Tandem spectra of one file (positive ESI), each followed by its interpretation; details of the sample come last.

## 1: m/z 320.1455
70.0655 → 238 C4H8N+
72.0811 → 341 C4H10N+
84.0446 → 258 C4H6NO+
84.0809 → 488 C5H10N+
86.0966 → 254 C5H12N+
130.0502 → 276 C5H8NO3+
157.0609 → 248 C6H9N2O3+
171.0768 → 226 C7H11N2O3+
175.0717 → 296 C6H11N2O4+
203.0668 → 250 C7H11N2O5+
212.0562 → 334 C9H10NO5+
229.1181 → 258 C10H17N2O4+ (loss of C2H5NO3)
258.0616 → 237
261.1235 → 999
Assignment: Ion C12H22N3O7+, likely [M+H]+ of C12H21N3O7; structure open. Retention time: 25 s.

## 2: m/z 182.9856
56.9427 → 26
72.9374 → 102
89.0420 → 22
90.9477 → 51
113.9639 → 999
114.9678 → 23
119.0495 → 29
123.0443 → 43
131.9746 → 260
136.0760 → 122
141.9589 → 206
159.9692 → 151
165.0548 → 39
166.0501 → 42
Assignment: Likely inorganic or metal-containing ion. Retention time: 26 s.

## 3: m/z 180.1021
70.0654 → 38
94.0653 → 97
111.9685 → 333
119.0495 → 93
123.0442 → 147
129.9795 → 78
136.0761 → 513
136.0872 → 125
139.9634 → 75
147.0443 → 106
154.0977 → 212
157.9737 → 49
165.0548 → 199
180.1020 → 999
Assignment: The ion is C10H14NO2+. Retention time: 27 s.

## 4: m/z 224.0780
70.0654 → 59 C4H8N+
178.0726 → 999 C7H8N5O+ (loss of CH2O2)
179.0760 → 84
181.0975 → 43
206.0674 → 23
209.0923 → 138
224.0779 → 285 precursor
Assignment: [M+H]+ of C8H9N5O3; best candidate, uncertain: 2-[(6-oxo-1,7-dihydropurin-2-yl)amino]propanoic acid, CC(Nc1nc2nc[nH]c2c(=O)[nH]1)C(=O)O. Retention time: 27 s.
Ranked candidates for C8H9N5O3 [M+H]+: 2-[(6-oxo-1,7-dihydropurin-2-yl)amino]propanoic acid, CC(Nc1nc2nc[nH]c2c(=O)[nH]1)C(=O)O 0.57 | something else 0.43

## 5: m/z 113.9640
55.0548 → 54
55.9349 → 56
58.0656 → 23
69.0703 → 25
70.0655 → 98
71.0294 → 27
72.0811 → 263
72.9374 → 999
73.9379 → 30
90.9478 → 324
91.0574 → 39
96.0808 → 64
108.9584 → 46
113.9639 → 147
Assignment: Reads as iron adduct ion (FeC2H4NO+). Retention time: 28 s.

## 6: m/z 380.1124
56.0500 → 270 C3H6N+
70.0290 → 669 C3H4NO+
84.0809 → 293 C5H10N+
86.0966 → 176 C5H12N+
88.0394 → 432 C3H6NO2+
104.0529 → 604 C4H10NS+
133.0323 → 312 C5H9O2S+
150.0585 → 999 C5H12NO2S+
158.0448 → 200 C6H8NO4+
171.0766 → 196 C7H11N2O3+
185.0562 → 360 C7H9N2O4+
231.0616 → 461 C8H11N2O6+
265.0854 → 284 C9H17N2O5S+
268.0930 → 278 C11H14N3O5+
Assignment: Tentatively Met-Asp-Asp, CSCCC(N)C(=O)NC(CC(=O)O)C(=O)NC(CC(=O)O)C(=O)O or a related isomer (C13H21N3O8S, [M+H]+). Retention time: 29 s.

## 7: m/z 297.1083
70.0291 → 542 C3H4NO+
74.0239 → 117 C2H4NO2+
119.0494 → 72 C8H7O+
123.0443 → 102 C7H7O2+
136.0761 → 999 C8H10NO+
137.0794 → 91
147.0443 → 78 C9H7O2+
152.0569 → 134
165.0548 → 555 C9H9O3+
166.0725 → 86
182.0816 → 443 C9H12NO3+
251.1027 → 582 C12H15N2O4+ (loss of CH2O2)
252.1064 → 87
297.1082 → 167 precursor
Assignment: [M+H]+ of C13H16N2O6; best candidate, uncertain: NC(CC(=O)NC(Cc1ccc(O)cc1)C(=O)O)C(=O)O. Retention time: 30 s.
Ranked candidates for C13H16N2O6 [M+H]+: NC(CC(=O)NC(Cc1ccc(O)cc1)C(=O)O)C(=O)O 0.62 | Aspartyltyrosine, NC(CC(=O)O)C(=O)NC(Cc1ccc(O)cc1)C(=O)O 0.09 | something else 0.29

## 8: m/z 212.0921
70.0654 → 104 C4H8N+
72.0809 → 43 C4H10N+
84.0809 → 78 C5H10N+
87.0441 → 599 C4H7O2+
88.0757 → 142 C4H10NO+
109.0287 → 37 C6H5O2+
110.0714 → 44
120.0811 → 50 C8H10N+ (loss of C2H4O4)
126.0552 → 827 C6H8NO2+ (loss of C4H6O2)
128.0711 → 40 C6H10NO2+ (loss of C4H4O2)
188.9249 → 49
193.9304 → 147
196.0612 → 43 C9H10NO4+ (loss of CH4)
212.0921 → 999 precursor
Assignment: Ion C10H14NO4+, likely [M+H]+ of C10H13NO4; structure open. Retention time: 31 s.

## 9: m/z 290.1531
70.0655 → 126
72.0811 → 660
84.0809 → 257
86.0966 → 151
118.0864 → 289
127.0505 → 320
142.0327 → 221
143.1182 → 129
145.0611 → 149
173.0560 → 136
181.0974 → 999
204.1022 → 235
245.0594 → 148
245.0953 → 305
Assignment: Ranked ion formulas (unconfirmed): C12H24N3O3S+ (score 0.27, explains 83%). Losses from the precursor: C2H7N to 245.0953. Small ions: 145.0611 C5H9N2O3+, 143.1182 C7H15N2O+, 127.0505 C5H7N2O2+, 118.0864 C5H12NO2+, 86.0966 C5H12N+, 84.0809 C5H10N+, 72.0811 C4H10N+, 70.0655 C4H8N+. Possible markers: 86.0966 (leucine or isoleucine immonium), 84.0809 (lysine or pipecolate immonium). Retention time: 31 s.

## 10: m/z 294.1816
60.0448 → 65 C2H6NO+
70.0290 → 43 C3H4NO+
72.0811 → 48 C4H10N+
84.0809 → 783 C5H10N+
85.0650 → 71 C5H9O+
86.0965 → 109 C5H12N+
120.0811 → 220 C8H10N+
123.0919 → 194 C7H11N2+
126.0915 → 185 C7H12NO+
130.0866 → 393 C6H12NO2+
148.0607 → 47
159.0767 → 69 C6H11N2O3+
172.0968 → 102 C8H14NO3+
294.1812 → 999 precursor
Assignment: Ion formula probably C15H24N3O3+. Retention time: 32 s.
Ranked candidates for C15H24N3O3 [M]+: CC(=O)NC(CCCC[n+]1ccc(N(C)C)cc1)C(=O)O (in silico) 0.14 | something else 0.86

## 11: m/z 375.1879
70.0654 → 263 C4H8N+
72.0811 → 135 C4H10N+
84.0444 → 189 C4H6NO+
84.0810 → 480 C5H10N+
86.0965 → 679 C5H12N+
102.0552 → 189 C4H8NO2+
129.1023 → 162 C6H13N2O+
130.0502 → 668 C5H8NO3+
130.0866 → 199 C6H12NO2+
147.0766 → 999 C5H11N2O3+
183.1133 → 147 C9H15N2O2+
196.0975 → 117 C10H14NO3+
201.1239 → 351 C9H17N2O3+
214.1077 → 710 C10H16NO4+
Assignment: Tentatively Leu-Asp-Gln, CC(C)CC(N)C(=O)NC(CC(=O)O)C(=O)NC(CCC(N)=O)C(=O)O or a related isomer (C15H26N4O7, [M+H]+). Retention time: 33 s.

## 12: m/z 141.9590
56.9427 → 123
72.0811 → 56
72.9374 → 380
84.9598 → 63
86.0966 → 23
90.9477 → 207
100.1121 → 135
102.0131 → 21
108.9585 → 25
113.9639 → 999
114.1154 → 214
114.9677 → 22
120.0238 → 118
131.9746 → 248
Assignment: Likely inorganic or metal-containing ion. Retention time: 33 s.

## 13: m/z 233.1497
56.0500 → 116 C3H6N+
70.0654 → 43 C4H8N+
72.0811 → 56 C4H10N+
74.0603 → 999 C3H8NO+
84.0810 → 47 C5H10N+
86.0966 → 321 C5H12N+
101.0712 → 64 C4H9N2O+
132.1023 → 354 C6H14NO2+
143.1183 → 45 C7H15N2O+ (loss of C3H6O3)
187.1445 → 286 C9H19N2O2+ (loss of CH2O2)
193.9305 → 233
211.9405 → 156
215.1392 → 94 C10H19N2O3+ (loss of H2O)
233.1492 → 109 precursor
Assignment: Ion C10H21N2O4+, likely [M+H]+ of C10H20N2O4; structure open. Retention time: 33 s.
Ranked candidates for C10H20N2O4 [M+H]+: Threonylleucine, CC(C)CC(NC(=O)C(N)C(C)O)C(=O)O 0.30 | Thr-Ile, CCC(C)C(NC(=O)C(N)C(C)O)C(=O)O 0.10 | something else 0.60

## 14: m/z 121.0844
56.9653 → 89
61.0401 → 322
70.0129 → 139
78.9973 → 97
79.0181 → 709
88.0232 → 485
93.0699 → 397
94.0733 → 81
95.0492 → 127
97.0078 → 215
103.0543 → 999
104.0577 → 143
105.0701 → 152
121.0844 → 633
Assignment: The ion is C8H10N+. The selected precursor is its M+1 isotope peak. Retention time: 34 s.

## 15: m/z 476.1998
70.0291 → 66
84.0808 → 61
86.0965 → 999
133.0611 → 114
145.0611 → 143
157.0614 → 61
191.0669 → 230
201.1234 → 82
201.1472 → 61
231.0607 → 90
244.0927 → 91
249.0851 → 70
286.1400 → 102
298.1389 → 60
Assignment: Ranked ion formulas (unconfirmed): C18H30N5O10+ (score 0.12, explains 89%). Small ions: 145.0611 C5H9N2O3+, 86.0965 C5H12N+, 84.0808 C5H10N+, 70.0291 C3H4NO+. Possible markers: 86.0965 (leucine or isoleucine immonium). Retention time: 35 s.

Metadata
Source: Mus musculus
Acquired on: Q Exactive
Material: feces
Treatment: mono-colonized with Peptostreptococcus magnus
Title: Mono-Colonized GF Reporter Mice
Accession: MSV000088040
